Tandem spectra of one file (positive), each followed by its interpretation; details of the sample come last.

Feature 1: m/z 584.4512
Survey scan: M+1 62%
85.1011|127 C6H13+
87.0439|250 C4H7O2+
89.0595|999
95.0852|61 C7H11+
97.1008|65 C7H13+
103.0387|289 C4H7O3+
131.8312|47
133.0857|627
143.1329|53
147.0649|64 C6H11O4+
177.1120|275
184.0719|49
185.1582|44
227.2001|77 C14H27O2+
241.2160|324 C15H29O2+
250.2997|49
283.1542|90 C15H23O5+
283.1744|71 C12H27O7+
293.2112|168 C18H29O3+
313.2728|100 C19H37O3+
327.2022|101 C17H29NO5+•
339.2898|89 C21H39O3+
371.2282|425 C19H33NO6+•
385.2071|123
404.6809|54
521.3840|87 C31H53O6+ (loss of C2H9NO)
531.4085|60
549.4122|209 C33H57O6+ (loss of H2O + NH3)
567.4088|91
Ion formula probably C33H62NO7+. The call may need more than this one scan. Confidence 0.75. tR 3.0 min. Collision energy 35.

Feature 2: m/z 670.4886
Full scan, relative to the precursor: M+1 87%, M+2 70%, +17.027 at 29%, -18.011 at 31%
79.0541|84 C6H7+
81.0698|128 C6H9+
83.0853|207 C6H11+
87.0440|121 C4H7O2+
89.0595|307
93.0697|80 C7H9+
95.0853|101 C7H11+
97.1010|307 C7H13+
107.0852|172 C8H11+
109.1009|368 C8H13+
121.1010|80
125.0958|358 C8H13O+
133.0858|159
135.1165|95
142.1222|84
153.0908|165 C9H13O2+
170.1173|498 C9H16NO2+
171.1017|207 C9H15O3+
177.1120|124
189.1119|253 C9H17O4+
227.1275|999 C12H19O4+
283.2629|82 C18H35O2+
313.2734|123 C19H37O3+
371.3709|82
381.2278|178 C21H33O6+
397.2213|80 C21H33O7+
399.2383|730 C21H35O7+
414.2484|182 C21H36NO7+
463.3417|186 C28H47O5+
465.3573|484 C28H49O5+
481.3525|559 C28H49O6+
482.3845|149 C28H52NO5+
483.3680|191 C28H51O6+
589.4830|207
635.4515|561 C37H63O8+ (loss of H2O + NH3)
652.4734|102
Ion formula probably C37H68NO9+. Confidence 0.72. tR 3.0 min. Collision energy 35.

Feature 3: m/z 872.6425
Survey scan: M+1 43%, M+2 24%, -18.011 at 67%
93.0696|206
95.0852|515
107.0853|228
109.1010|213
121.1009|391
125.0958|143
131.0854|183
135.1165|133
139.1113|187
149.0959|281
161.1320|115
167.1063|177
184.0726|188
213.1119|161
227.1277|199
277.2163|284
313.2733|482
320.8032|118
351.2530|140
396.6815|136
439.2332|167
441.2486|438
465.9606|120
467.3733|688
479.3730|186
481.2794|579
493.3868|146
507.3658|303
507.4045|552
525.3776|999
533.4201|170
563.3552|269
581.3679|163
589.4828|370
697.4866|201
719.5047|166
Fragments with one fitting formula: 161.1320 C12H17+, 149.0959 C10H13O+, 139.1113 C9H15O+, 131.0854 C10H11+, 125.0958 C8H13O+, 109.1010 C8H13+, 107.0853 C8H11+, 95.0852 C7H11+, 93.0696 C7H9+. tR 3.0 min. Collision energy 35.

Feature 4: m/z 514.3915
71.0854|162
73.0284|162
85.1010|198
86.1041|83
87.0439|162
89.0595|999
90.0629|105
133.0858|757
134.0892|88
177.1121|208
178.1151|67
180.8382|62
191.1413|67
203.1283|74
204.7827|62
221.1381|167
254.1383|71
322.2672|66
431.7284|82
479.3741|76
Fragments with one fitting formula: 89.0595 C4H9O2+, 87.0439 C4H7O2+, 85.1010 C6H13+, 73.0284 C3H5O2+, 71.0854 C5H11+. Possible markers: 89.0595 (polyethylene glycol unit). The spectrum may be mixed. tR 3.1 min. Collision energy 35.

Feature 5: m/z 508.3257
71.0854|91 C5H11+
73.0282|256 C3H5O2+
74.0022|82
83.0855|83 C6H11+
85.1010|98 C6H13+
86.0598|217 C4H8NO+
86.0962|240 C5H12N+
87.0438|186 C4H7O2+
89.0594|999
89.0794|78
104.1067|678 C5H14NO+
124.9995|230
133.0856|594
177.1117|216
184.0728|295 C9H12O4+•
199.1248|93
221.1384|93
239.1489|121 C10H23O6+
255.0802|71 C19H11O+
359.4141|77
369.4496|94
380.3152|110 C23H42NO3+
445.3859|151
463.4009|99
491.4304|214
Ion formula probably C28H46NO7+. The call may need more than this one scan. Confidence 0.65. The spectrum may be mixed. tR 3.1 min. Collision energy 35.

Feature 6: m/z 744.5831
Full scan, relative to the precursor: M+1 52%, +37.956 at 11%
83.0853|61 C6H11+
85.1010|168 C6H13+
87.0439|112 C4H7O2+
89.0594|999 C4H9O2+
90.0629|108
91.1143|75
95.0849|47 C7H11+
97.1010|119 C7H13+
99.8654|57
99.9122|57
113.0926|64
116.8667|82
117.0908|202 C6H13O2+
126.1476|92
133.0857|924
177.1119|405 C8H17O4+
184.0730|261 C9H12O4+•
221.1383|270 C10H21O5+
227.1272|322 C12H19O4+
228.1301|110
246.9335|107
288.3447|142
314.3119|128
318.8539|102
340.2484|97 C19H34NO4+
358.3406|122
448.6519|124
454.2550|237
471.2596|152
484.3721|104
540.3996|181
561.0938|121
692.4852|150
694.0227|136
728.5612|716
Ion formula probably C38H82NO12+. Confidence 0.60. tR 3.1 min. Collision energy 35.
Possible structures for C38H78O12 [M+NH4]+ (probability): 0.15 CCCCCCCCCCCCCCCCOCCOCCOCCOCCOCCOCCOCCOCCOCCOCCOCCO; 0.85 other

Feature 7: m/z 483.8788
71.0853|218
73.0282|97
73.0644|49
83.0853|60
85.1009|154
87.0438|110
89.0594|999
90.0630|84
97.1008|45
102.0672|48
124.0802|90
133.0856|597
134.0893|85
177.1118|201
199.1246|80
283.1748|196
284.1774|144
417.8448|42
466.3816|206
Fragments with one fitting formula: 89.0594 C4H9O2+, 87.0438 C4H7O2+, 85.1009 C6H13+, 83.0853 C6H11+, 73.0282 C3H5O2+, 71.0853 C5H11+. Possible markers: 89.0594 (polyethylene glycol unit). The spectrum may be mixed. tR 3.1 min. Collision energy 35.

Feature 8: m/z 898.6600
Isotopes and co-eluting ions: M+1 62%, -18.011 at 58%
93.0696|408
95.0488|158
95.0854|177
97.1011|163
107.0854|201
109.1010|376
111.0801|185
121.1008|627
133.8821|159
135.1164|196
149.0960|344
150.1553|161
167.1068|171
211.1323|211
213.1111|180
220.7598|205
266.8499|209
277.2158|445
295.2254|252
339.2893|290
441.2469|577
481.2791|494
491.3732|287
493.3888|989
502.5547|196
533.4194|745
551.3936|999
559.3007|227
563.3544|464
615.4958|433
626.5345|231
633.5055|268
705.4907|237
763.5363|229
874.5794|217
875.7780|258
Fragments with one fitting formula: 167.1068 C10H15O2+, 149.0960 C10H13O+, 111.0801 C7H11O+, 109.1010 C8H13+, 107.0854 C8H11+, 97.1011 C7H13+, 95.0854 C7H11+, 95.0488 C6H7O+, 93.0696 C7H9+. tR 3.1 min. Collision energy 35.

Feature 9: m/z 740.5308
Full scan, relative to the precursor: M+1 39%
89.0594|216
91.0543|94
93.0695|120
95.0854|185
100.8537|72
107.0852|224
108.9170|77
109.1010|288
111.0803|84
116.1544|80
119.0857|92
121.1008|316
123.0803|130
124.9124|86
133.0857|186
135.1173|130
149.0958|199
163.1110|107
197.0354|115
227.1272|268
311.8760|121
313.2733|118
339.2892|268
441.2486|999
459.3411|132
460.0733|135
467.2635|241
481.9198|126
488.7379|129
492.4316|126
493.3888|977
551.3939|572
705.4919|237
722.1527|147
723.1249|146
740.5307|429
Tentative formulas, best first: C41H74NO10+ (score 0.74, explains 85%). If C41H74NO10+: fragment formulas: 705.4919 C41H69O9+, 551.3939 C32H55O7+, 493.3888 C30H53O5+, 467.2635 C25H39O8+, 441.2486 C23H37O8+, 339.2892 C21H39O3+, 313.2733 C19H37O3+, 227.1272 C12H19O4+, 163.1110 C11H15O+, 149.0958 C10H13O+, 123.0803 C8H11O+, 119.0857 C9H11+, 111.0803 C7H11O+, 109.1010 C8H13+, 107.0852 C8H11+, 95.0854 C7H11+, 93.0695 C7H9+, 91.0543 C7H7+. Mass differences fit H2O + NH3 to 705.4919. tR 3.1 min. Collision energy 35.

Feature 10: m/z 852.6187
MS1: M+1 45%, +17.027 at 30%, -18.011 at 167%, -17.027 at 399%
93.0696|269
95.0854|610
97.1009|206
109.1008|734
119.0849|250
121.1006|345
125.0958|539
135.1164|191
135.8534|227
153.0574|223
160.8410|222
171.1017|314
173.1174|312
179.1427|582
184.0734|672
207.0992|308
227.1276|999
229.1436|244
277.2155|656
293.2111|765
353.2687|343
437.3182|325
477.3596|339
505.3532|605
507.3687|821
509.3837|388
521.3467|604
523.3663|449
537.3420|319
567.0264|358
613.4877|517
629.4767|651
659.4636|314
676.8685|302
Fragments with one fitting formula: 173.1174 C9H17O3+, 171.1017 C9H15O3+, 125.0958 C8H13O+, 119.0849 C9H11+, 109.1008 C8H13+, 97.1009 C7H13+, 95.0854 C7H11+, 93.0696 C7H9+. tR 3.1 min. Collision energy 35.

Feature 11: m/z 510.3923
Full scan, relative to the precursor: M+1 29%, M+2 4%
86.0963|154 C5H12N+
104.1069|999 C5H14NO+
124.9997|113 C2H6O4P+
184.0733|268 C5H15NO4P+
510.3919|756 precursor
Likely the lipid LPC O-18:0 (C26H56NO6P, [M+H]+). Confidence 0.77. tR 3.1 min. Collision energy 35.

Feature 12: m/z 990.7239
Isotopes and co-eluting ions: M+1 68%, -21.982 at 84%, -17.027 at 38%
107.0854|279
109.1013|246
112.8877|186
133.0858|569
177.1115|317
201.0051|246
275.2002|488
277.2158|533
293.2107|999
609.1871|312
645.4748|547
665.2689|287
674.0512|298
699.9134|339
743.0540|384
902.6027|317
Fragments with one fitting formula: 109.1013 C8H13+, 107.0854 C8H11+. tR 3.1 min. Collision energy 35.

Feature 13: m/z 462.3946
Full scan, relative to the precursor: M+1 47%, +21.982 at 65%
89.0594|183
98.9598|162
133.0852|210
145.9163|155
151.0748|222 C9H11O2+
159.9836|169
165.0904|197 C10H13O2+
192.8753|173
210.2135|150
292.0132|161
309.2031|160
363.2197|160
365.7672|152
367.3358|274 C27H43+ (loss of C2H9NO3)
434.9640|175
444.3830|999 C29H50NO2+ (loss of H2O)
458.6913|179
Ion formula probably C29H52NO3+. Confidence 0.76. tR 3.1 min. Collision energy 35.

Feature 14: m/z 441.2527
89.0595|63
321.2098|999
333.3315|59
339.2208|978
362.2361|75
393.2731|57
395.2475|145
Tentative formulas, best first: C21H37N4O4S+ (score 0.56, explains 86%). The first would be C21H36N4O4S as [M+H]+. If C21H37N4O4S+: peaks explained: 395.2475 C20H35N4O2S+, 339.2208 C17H31N4OS+. Mass differences fit CH2O2 to 395.2475. tR 3.1 min. Collision energy 35.

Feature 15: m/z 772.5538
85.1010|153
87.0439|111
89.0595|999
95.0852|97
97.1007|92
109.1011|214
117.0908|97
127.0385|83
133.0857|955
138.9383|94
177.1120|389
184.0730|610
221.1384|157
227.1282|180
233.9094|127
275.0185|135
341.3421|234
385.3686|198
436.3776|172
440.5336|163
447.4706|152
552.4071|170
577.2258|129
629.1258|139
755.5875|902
Fragments with one fitting formula: 117.0908 C6H13O2+, 109.1011 C8H13+, 97.1007 C7H13+, 95.0852 C7H11+, 89.0595 C4H9O2+, 87.0439 C4H7O2+, 85.1010 C6H13+. Possible markers: 89.0595 (polyethylene glycol unit). The spectrum may be mixed. tR 3.1 min. Collision energy 35.

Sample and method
Organism: Homo sapiens
MS platform: Obitrap ID-X Tribrid
Sample metadata: method: reversed-phase C18, positive ESI, lipidomics; time: 872 days post-mortem; clinical group: deceased body donor; material: tibial bone; decomposition stage: Skeletonised
Project: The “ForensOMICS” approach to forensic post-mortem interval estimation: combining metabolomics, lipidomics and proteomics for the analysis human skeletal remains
